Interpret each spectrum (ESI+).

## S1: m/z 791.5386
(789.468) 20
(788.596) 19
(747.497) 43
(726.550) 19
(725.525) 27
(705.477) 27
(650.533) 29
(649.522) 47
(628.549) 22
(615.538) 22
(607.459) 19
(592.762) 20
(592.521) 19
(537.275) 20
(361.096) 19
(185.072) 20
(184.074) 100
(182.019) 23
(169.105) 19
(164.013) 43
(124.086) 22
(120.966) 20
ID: Ion formula probably C45H77NO8P+. Eluted at 7.0 min.

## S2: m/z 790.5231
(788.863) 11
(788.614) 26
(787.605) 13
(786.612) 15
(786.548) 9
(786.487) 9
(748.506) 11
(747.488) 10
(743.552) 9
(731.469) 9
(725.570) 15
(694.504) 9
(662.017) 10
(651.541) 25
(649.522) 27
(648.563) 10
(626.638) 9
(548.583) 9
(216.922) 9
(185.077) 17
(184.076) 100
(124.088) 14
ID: Ion formula probably C41H77NO11P+. Eluted at 6.8 min.

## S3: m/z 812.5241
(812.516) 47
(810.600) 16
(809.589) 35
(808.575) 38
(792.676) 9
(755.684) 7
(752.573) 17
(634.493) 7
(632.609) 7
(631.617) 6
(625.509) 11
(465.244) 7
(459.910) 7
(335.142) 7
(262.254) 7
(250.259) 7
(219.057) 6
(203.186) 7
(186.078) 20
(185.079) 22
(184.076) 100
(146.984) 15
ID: Ion formula probably C45H76NNaO8P+. Another ion of the same compound would help confirm this. Eluted at 6.9 min.

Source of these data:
Sample origin: Homo sapiens
Instrument: maXis
Preparation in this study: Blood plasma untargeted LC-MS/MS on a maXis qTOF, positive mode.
Sample metadata: time: 240 min after dosing; material: blood plasma; method: LC-MS/MS positive mode maXis; treatment: probe drugs (omeprazole, dextromethorphan, caffeine, midazolam); clinical group: before antibiotics
Data set: INN - Drug Metabolism Blood
